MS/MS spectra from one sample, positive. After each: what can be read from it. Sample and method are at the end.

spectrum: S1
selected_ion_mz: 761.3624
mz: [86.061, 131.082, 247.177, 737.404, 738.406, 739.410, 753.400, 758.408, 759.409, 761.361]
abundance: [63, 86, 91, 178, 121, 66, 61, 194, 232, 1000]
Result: Fragments with one fitting formula: 86.061 C4H8NO+. No formula scored well. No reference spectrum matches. RT = 117 s

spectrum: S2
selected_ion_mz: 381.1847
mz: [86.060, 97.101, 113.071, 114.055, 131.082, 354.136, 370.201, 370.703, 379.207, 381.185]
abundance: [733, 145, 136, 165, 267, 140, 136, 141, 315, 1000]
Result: Fragments with one fitting formula: 114.055 C5H8NO2+, 113.071 C5H9N2O+, 97.101 C7H13+, 86.060 C4H8NO+. No formula scored well. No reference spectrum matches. RT = 118 s

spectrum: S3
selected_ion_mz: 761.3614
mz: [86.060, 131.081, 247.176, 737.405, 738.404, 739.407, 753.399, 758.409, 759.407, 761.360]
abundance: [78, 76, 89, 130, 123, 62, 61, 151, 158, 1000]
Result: Fragments with one fitting formula: 86.060 C4H8NO+. No formula scored well. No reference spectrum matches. RT = 118 s

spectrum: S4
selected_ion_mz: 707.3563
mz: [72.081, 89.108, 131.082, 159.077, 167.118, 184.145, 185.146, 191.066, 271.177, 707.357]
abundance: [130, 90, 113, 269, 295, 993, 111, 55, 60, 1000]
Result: Fragments with one fitting formula: 167.118 C9H15N2O+, 159.077 C6H11N2O3+, 89.108 C4H13N2+, 72.081 C4H10N+. No formula scored well. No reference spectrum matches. RT = 118 s

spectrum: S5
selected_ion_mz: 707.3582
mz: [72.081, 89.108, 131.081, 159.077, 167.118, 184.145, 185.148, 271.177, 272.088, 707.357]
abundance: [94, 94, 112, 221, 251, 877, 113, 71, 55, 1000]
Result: Fragments with one fitting formula: 167.118 C9H15N2O+, 159.077 C6H11N2O3+, 89.108 C4H13N2+, 72.081 C4H10N+. No formula scored well. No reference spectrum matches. RT = 119 s

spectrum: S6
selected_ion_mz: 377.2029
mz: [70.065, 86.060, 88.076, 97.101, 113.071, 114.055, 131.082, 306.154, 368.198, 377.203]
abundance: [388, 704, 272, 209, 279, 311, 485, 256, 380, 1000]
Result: Fragments with one fitting formula: 114.055 C5H8NO2+, 113.071 C5H9N2O+, 97.101 C7H13+, 88.076 C4H10NO+, 86.060 C4H8NO+, 70.065 C4H8N+. Formula candidates: C15H29N4O7+, score 0.10. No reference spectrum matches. RT = 120 s

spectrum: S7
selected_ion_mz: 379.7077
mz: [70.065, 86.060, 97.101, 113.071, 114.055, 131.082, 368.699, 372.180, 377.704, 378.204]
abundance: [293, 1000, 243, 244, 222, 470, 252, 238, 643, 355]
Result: Fragments with one fitting formula: 114.055 C5H8NO2+, 113.071 C5H9N2O+, 97.101 C7H13+, 86.060 C4H8NO+, 70.065 C4H8N+. No formula scored well. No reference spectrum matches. RT = 121 s

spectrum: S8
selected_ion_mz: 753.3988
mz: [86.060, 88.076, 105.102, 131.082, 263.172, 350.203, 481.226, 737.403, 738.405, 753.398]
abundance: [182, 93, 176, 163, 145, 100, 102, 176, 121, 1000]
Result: Fragments with one fitting formula: 105.102 C4H13N2O+, 88.076 C4H10NO+, 86.060 C4H8NO+. No formula scored well. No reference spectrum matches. RT = 121 s

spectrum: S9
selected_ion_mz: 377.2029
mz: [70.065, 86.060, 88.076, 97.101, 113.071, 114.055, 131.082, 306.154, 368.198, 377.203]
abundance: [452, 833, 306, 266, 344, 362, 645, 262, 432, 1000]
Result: Fragments with one fitting formula: 114.055 C5H8NO2+, 113.071 C5H9N2O+, 97.101 C7H13+, 88.076 C4H10NO+, 86.060 C4H8NO+, 70.065 C4H8N+. Formula candidates: C15H29N4O7+, score 0.28. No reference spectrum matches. RT = 122 s

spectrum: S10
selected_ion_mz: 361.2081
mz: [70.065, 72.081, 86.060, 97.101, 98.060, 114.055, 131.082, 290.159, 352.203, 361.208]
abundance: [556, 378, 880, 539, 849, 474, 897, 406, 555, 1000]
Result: Fragments with one fitting formula: 114.055 C5H8NO2+, 98.060 C5H8NO+, 97.101 C7H13+, 86.060 C4H8NO+, 72.081 C4H10N+, 70.065 C4H8N+. No formula scored well. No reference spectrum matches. RT = 122 s

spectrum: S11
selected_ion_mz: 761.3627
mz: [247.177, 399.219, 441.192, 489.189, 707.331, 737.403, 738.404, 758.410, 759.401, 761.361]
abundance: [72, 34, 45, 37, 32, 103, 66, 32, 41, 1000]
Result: Ion formula probably C29H54N8NaO14+. This ion alone may not settle the call. Estimated probability 0.57. RT = 122 s.
Peak assignments: 247.177: C10H23N4O3+; 441.192: C12H30N6NaO10+; 761.361: C29H54N8NaO14+ (precursor)

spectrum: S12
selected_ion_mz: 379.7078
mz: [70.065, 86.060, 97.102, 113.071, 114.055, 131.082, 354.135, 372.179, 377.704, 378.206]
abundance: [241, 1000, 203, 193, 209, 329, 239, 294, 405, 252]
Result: Fragments with one fitting formula: 114.055 C5H8NO2+, 113.071 C5H9N2O+, 97.102 C7H13+, 86.060 C4H8NO+, 70.065 C4H8N+. No formula scored well. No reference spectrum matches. RT = 122 s

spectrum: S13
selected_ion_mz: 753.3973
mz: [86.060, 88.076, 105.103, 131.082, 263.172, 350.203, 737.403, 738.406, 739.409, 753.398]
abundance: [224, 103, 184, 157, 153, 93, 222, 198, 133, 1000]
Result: Fragments with one fitting formula: 105.103 C4H13N2O+, 88.076 C4H10NO+, 86.060 C4H8NO+. No formula scored well. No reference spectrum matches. RT = 123 s

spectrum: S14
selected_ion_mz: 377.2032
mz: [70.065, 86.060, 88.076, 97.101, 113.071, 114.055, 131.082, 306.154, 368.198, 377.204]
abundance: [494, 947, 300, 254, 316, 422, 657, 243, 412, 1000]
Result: Fragments with one fitting formula: 114.055 C5H8NO2+, 113.071 C5H9N2O+, 97.101 C7H13+, 88.076 C4H10NO+, 86.060 C4H8NO+, 70.065 C4H8N+. No formula scored well. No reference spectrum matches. RT = 123 s

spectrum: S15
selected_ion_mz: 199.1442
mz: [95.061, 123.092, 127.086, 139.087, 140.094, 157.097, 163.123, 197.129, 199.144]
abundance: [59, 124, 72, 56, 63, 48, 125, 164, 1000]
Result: Ion C10H19N2O2+, likely [M+H]+ of C10H18N2O2; structure open. A better scan would help confirm this. Estimated probability 0.80. RT = 124 s.
Peak assignments: 95.061: C5H7N2+; 123.092: C7H11N2+; 127.086: C6H11N2O+; 139.087: C7H11N2O+; 157.097: C7H13N2O2+; 163.123: C10H15N2+; 199.144: C10H19N2O2+ (precursor)

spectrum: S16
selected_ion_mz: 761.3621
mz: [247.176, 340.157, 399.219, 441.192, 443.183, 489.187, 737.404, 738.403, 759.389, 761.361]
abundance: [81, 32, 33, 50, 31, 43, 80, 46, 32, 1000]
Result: Ion formula probably C29H54N8NaO14+. This ion alone may not settle the call. Estimated probability 0.54. RT = 124 s.
Peak assignments: 247.176: C10H23N4O3+; 489.187: C11H30N8NaO12+; 761.361: C29H54N8NaO14+ (precursor)

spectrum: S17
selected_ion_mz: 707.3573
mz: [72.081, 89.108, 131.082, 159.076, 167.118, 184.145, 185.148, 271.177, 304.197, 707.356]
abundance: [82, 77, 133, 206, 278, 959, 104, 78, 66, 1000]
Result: Fragments with one fitting formula: 167.118 C9H15N2O+, 159.076 C6H11N2O3+, 89.108 C4H13N2+, 72.081 C4H10N+. No formula scored well. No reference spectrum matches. RT = 124 s

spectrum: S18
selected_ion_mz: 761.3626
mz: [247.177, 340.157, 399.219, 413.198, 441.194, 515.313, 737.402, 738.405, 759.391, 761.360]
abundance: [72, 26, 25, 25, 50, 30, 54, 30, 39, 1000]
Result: Ion formula probably C29H54N8NaO14+. This ion alone may not settle the call. Estimated probability 0.53. RT = 125 s.
Peak assignments: 247.177: C10H23N4O3+; 515.313: C18H43N8O9+; 761.360: C29H54N8NaO14+ (precursor)

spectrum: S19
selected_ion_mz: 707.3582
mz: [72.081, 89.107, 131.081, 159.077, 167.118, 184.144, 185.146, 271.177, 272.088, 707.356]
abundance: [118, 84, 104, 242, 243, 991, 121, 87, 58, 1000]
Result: Fragments with one fitting formula: 167.118 C9H15N2O+, 159.077 C6H11N2O3+, 89.107 C4H13N2+, 72.081 C4H10N+. No formula scored well. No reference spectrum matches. RT = 125 s

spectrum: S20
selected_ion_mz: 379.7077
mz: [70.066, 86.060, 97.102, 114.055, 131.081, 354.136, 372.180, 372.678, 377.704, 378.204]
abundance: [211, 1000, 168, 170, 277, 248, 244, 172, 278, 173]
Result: Fragments with one fitting formula: 114.055 C5H8NO2+, 97.102 C7H13+, 86.060 C4H8NO+, 70.066 C4H8N+. No formula scored well. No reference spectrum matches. RT = 125 s

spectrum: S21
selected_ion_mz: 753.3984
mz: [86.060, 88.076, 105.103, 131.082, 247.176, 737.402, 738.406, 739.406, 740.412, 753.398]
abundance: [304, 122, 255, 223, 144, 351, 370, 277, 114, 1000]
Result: Fragments with one fitting formula: 105.103 C4H13N2O+, 88.076 C4H10NO+, 86.060 C4H8NO+. No formula scored well. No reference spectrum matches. RT = 125 s

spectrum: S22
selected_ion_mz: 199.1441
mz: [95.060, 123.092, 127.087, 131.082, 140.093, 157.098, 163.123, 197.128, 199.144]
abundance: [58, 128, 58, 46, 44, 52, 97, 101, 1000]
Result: Ion C10H19N2O2+, likely [M+H]+ of C10H18N2O2; structure open. Estimated probability 0.85. RT = 126 s.
Peak assignments: 95.060: C5H7N2+; 123.092: C7H11N2+; 127.087: C6H11N2O+; 163.123: C10H15N2+; 199.144: C10H19N2O2+ (precursor)
Chance of each structure for C10H18N2O2 [M+H]+: Cc1c(C(C)C)n(O)c(C(C)C)[n+]1[O-] (7%); CC1CC(=NO)C(C(C)C)CC1=NO (4%); none of these (89%)

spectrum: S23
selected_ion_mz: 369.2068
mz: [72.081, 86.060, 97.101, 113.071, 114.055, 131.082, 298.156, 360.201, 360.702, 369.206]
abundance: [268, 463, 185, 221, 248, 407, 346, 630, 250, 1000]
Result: Fragments with one fitting formula: 114.055 C5H8NO2+, 113.071 C5H9N2O+, 97.101 C7H13+, 86.060 C4H8NO+, 72.081 C4H10N+. No formula scored well. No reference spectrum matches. RT = 127 s

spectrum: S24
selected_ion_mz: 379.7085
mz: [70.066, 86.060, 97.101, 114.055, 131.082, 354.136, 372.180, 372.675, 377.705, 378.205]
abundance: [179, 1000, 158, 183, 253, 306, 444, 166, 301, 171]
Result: Fragments with one fitting formula: 114.055 C5H8NO2+, 97.101 C7H13+, 86.060 C4H8NO+, 70.066 C4H8N+. No formula scored well. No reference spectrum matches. RT = 128 s

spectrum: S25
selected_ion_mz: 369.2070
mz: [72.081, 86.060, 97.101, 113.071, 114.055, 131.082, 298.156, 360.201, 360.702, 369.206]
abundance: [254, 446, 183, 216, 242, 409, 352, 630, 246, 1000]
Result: Fragments with one fitting formula: 114.055 C5H8NO2+, 113.071 C5H9N2O+, 97.101 C7H13+, 86.060 C4H8NO+, 72.081 C4H10N+. No formula scored well. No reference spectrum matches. RT = 129 s

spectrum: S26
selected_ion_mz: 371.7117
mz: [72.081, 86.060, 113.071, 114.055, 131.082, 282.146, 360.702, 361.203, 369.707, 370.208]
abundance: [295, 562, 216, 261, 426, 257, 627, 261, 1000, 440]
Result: Fragments with one fitting formula: 114.055 C5H8NO2+, 113.071 C5H9N2O+, 86.060 C4H8NO+, 72.081 C4H10N+. No formula scored well. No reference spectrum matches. RT = 129 s

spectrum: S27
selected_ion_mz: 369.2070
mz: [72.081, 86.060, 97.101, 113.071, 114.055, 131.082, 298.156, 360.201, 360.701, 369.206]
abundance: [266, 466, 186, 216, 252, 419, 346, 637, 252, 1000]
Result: Fragments with one fitting formula: 114.055 C5H8NO2+, 113.071 C5H9N2O+, 97.101 C7H13+, 86.060 C4H8NO+, 72.081 C4H10N+. No formula scored well. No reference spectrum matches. RT = 130 s

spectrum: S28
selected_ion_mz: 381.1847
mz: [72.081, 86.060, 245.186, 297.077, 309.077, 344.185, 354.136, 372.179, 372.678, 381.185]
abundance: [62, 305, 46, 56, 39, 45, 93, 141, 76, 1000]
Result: Fragments with one fitting formula: 86.060 C4H8NO+, 72.081 C4H10N+. No formula scored well. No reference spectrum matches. RT = 131 s

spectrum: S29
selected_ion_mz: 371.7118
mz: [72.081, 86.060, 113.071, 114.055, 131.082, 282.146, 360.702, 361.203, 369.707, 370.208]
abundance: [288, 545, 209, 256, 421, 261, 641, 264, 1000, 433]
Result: Fragments with one fitting formula: 114.055 C5H8NO2+, 113.071 C5H9N2O+, 86.060 C4H8NO+, 72.081 C4H10N+. No formula scored well. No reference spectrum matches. RT = 131 s

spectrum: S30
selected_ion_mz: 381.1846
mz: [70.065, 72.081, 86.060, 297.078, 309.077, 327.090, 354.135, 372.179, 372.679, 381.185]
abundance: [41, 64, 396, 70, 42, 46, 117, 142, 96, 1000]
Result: Fragments with one fitting formula: 86.060 C4H8NO+, 72.081 C4H10N+, 70.065 C4H8N+. No formula scored well. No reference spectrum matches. RT = 132 s

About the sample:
Species: Burkholderia cenocepacia
Acquired on: impact II
Genotype: wild type
Medium: M9 minimal medium
Method: positive mode, impact II
Strain: K56-2
Extract: C18 SPE
Title: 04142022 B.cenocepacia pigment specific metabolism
Keywords: Burkholderia cenocepacia, pyomelanin, biotransformation, methylthiolation, SCFM2
Accession: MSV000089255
